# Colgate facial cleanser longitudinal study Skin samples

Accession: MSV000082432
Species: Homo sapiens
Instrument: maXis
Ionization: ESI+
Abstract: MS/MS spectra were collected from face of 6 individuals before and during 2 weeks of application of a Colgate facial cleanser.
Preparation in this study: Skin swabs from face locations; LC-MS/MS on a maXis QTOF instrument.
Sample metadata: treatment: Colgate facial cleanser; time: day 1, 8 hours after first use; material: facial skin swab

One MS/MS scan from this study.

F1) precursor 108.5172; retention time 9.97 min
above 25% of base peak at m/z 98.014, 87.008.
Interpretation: Reads as inorganic or metal-containing ion. This scan alone may not settle the call.
